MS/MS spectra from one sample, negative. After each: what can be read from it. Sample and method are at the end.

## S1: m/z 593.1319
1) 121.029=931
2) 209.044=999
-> Ion formula C30H25O13-; adduct and structure open. This scan alone may not settle the call. RT 5.2 min. Collision energy 30.

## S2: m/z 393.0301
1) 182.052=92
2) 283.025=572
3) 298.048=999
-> C17H13O9S-; most likely C17H14O9S as [M-H]-. No structure assigned. Confidence 0.76. RT 5.2 min. Collision energy 30.
Chance of each structure for C17H14O9S [M-H]-: Kaempferol 7,4'-dimethyl ether 3-O-sulfate, COc1ccc(-c2oc3cc(OC)cc(O)c3c(=O)c2OS(=O)(=O)O)cc1 (0.13); COc1ccc(-c2cc(=O)c3c(O)cc(OC)c(OS(=O)(=O)O)c3o2)cc1 (0.05); not listed (0.82)
Peak formulas, by exact mass: m/z 298.048 C16H10O6-•

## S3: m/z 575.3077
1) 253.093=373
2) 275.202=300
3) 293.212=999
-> A weak lead: MGMG 18:3;O, C27H46O10, [M+HCOO]-. Confidence 0.72. RT 5.2 min. Collision energy 30.
Peak formulas, by exact mass: m/z 253.093 C9H17O8-; m/z 275.202 C18H27O2-; m/z 293.212 C18H29O3-

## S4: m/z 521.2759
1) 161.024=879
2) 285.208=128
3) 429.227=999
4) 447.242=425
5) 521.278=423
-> Ion formula C28H41O9-; adduct and structure open. This scan alone may not settle the call. Confidence 0.97. RT 5.3 min. Collision energy 30.
Peak formulas, by exact mass: m/z 161.024 C9H5O3-; m/z 285.208 C16H29O4-; m/z 429.227 C25H33O6- loss of C3H8O3; m/z 521.278 C28H41O9- precursor

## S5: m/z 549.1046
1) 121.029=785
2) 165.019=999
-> [M-H]- of C28H22O12; a weak lead is O=C(O)c1ccc(C(=O)OCCOC(=O)c2ccc(C(=O)OCCOC(=O)c3ccc(C(=O)O)cc3)cc2)cc1 or something close to it. Confidence 0.50. RT 5.3 min. Collision energy 30.
Chance of each structure for C28H22O12 [M-H]-: O=C(O)c1ccc(C(=O)OCCOC(=O)c2ccc(C(=O)OCCOC(=O)c3ccc(C(=O)O)cc3)cc2)cc1 (0.38); not listed (0.62)
Peak formulas, by exact mass: m/z 121.029 C7H5O2-; m/z 165.019 C8H5O4-

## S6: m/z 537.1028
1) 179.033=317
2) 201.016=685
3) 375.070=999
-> Likely 3,4-di-O-caffeoylquinic acid, O=C(C=Cc1ccc(O)c(O)c1)OC1CC(O)(C(=O)O)CC(O)C1OC(=O)C=Cc1ccc(O)c(O)c1 (C25H24O12, [M+Na-2H]-). Class: Organooxygen compounds. This ion alone may not settle the call. Confidence 0.74. RT 5.3 min. Collision energy 30.
Peak formulas, by exact mass: m/z 179.033 C7H8NaO4-; m/z 201.016 C9H6NaO4-

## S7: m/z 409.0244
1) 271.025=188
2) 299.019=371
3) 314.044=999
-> C17H13O10S-; most likely C17H14O10S as [M-H]-. No structure assigned. Class: Flavonoids. Confidence 0.99. RT 5.3 min. Collision energy 30.
Peak formulas, by exact mass: m/z 314.044 C16H10O7-•

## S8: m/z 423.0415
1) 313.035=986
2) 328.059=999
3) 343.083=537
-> C18H15O10S-; most likely C18H16O10S as [M-H]-. No structure assigned. Confidence 0.98. RT 5.3 min. Collision energy 30.
Chance of each structure for C18H16O10S [M-H]-: Mikanin 3-O-sulfate, COc1ccc(-c2oc3cc(OC)c(OC)c(O)c3c(=O)c2OS(=O)(=O)O)cc1 (0.06); Quercetin 7,3',4'-trimethyl ether 3-sulfate, COc1cc(O)c2c(=O)c(OS(=O)(=O)O)c(-c3ccc(OC)c(OC)c3)oc2c1 (0.04); COc1ccc(-c2oc3cc(OS(=O)(=O)O)c(OC)c(O)c3c(=O)c2OC)cc1 (in silico) (0.04); not listed (0.86)
Peak formulas, by exact mass: m/z 313.035 C16H9O7- loss of C2H6O3S; m/z 328.059 C17H12O7-•; m/z 343.083 C18H15O7- loss of SO3

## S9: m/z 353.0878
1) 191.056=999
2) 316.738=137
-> Likely Chlorogenic Acid, O=C(C=Cc1ccc(O)c(O)c1)OC1CC(O)(C(=O)O)CC(O)C1O (C16H18O9, [M-H]-). This scan alone may not settle the call. Confidence 0.73. RT 5.3 min. Collision energy 30.
Chance of each structure for C16H18O9 [M-H]-: Chlorogenic Acid, O=C(C=Cc1ccc(O)c(O)c1)OC1CC(O)(C(=O)O)CC(O)C1O (0.73); Cryptochlorogenic acid, O=C(C=Cc1ccc(O)c(O)c1)OC1C(O)CC(O)(C(=O)O)CC1O (0.06); 1-Caffeoylquinic acid, O=C(C=Cc1ccc(O)c(O)c1)OC1(C(=O)O)CC(O)C(O)C(O)C1 (0.03); not listed (0.18)
Peak formulas, by exact mass: m/z 191.056 C7H11O6- quinate

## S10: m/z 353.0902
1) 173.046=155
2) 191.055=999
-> Likely Chlorogenic Acid, O=C(C=Cc1ccc(O)c(O)c1)OC1CC(O)(C(=O)O)CC(O)C1O (C16H18O9, [M-H]-). This scan alone may not settle the call. Confidence 0.70. RT 5.4 min. Collision energy 30.
Chance of each structure for C16H18O9 [M-H]-: Chlorogenic Acid, O=C(C=Cc1ccc(O)c(O)c1)OC1CC(O)(C(=O)O)CC(O)C1O (0.70); Cryptochlorogenic acid, O=C(C=Cc1ccc(O)c(O)c1)OC1C(O)CC(O)(C(=O)O)CC1O (0.05); 1-Caffeoylquinic acid, O=C(C=Cc1ccc(O)c(O)c1)OC1(C(=O)O)CC(O)C(O)C(O)C1 (0.03); not listed (0.22)
Peak formulas, by exact mass: m/z 173.046 C7H9O5- (*C1CC(O)(C(=O)O)CC(O)C1O); m/z 191.055 C7H11O6- quinate

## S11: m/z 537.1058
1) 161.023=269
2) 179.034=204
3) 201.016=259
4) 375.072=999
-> Tentative composition C27H21O12-. Confidence 0.62. RT 5.4 min. Collision energy 30.
Peak formulas, by exact mass: m/z 161.023 C9H5O3-; m/z 179.034 C9H7O4-; m/z 375.072 C18H15O9- loss of C9H6O3

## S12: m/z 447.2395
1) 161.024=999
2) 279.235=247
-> C25H35O7-; most likely C25H36O7 as [M-H]-. No structure assigned. This scan alone may not settle the call. Confidence 0.92. RT 5.4 min. Collision energy 30.
Peak formulas, by exact mass: m/z 161.024 C9H5O3-

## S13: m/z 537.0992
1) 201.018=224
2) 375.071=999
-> Tentatively 3,4-di-O-caffeoylquinic acid, O=C(C=Cc1ccc(O)c(O)c1)OC1CC(O)(C(=O)O)CC(O)C1OC(=O)C=Cc1ccc(O)c(O)c1 (C25H24O12, [M+Na-2H]-). This ion alone may not settle the call. Confidence 0.66. RT 5.4 min. Collision energy 30.

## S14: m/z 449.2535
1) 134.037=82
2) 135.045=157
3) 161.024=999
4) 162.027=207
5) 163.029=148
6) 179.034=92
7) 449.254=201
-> C25H37O7-; most likely C25H38O7 as [M-H]-. No structure assigned. This scan alone may not settle the call. Confidence 0.90. RT 5.5 min. Collision energy 30.
Peak formulas, by exact mass: m/z 135.045 C8H7O2-; m/z 161.024 C9H5O3-; m/z 179.034 C9H7O4-; m/z 449.254 C25H37O7- precursor

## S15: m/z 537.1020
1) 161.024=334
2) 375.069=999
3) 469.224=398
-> Ion formula C25H22NaO12-; adduct and structure open. This ion alone may not settle the call. Confidence 0.98. RT 5.5 min. Collision energy 30.
Peak formulas, by exact mass: m/z 161.024 C9H5O3-; m/z 375.069 C16H16NaO9- loss of C9H6O3

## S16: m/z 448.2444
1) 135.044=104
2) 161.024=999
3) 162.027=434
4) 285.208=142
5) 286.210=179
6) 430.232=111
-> Tentative composition C25H35O7-. The selected precursor is its M+1 isotope peak. Confidence 0.56. RT 5.5 min. Collision energy 30.

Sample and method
Sample origin: Ipomoea batatas
Instrument: Shimadzu LCMS-9030
Study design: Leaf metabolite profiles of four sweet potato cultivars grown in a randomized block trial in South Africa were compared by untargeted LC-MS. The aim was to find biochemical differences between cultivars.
Sample: strain: Bellevue; material: leaves; method: reversed-phase C18, negative mode, Shimadzu LCMS-9030 qTOF; extract: 80% methanol
Title: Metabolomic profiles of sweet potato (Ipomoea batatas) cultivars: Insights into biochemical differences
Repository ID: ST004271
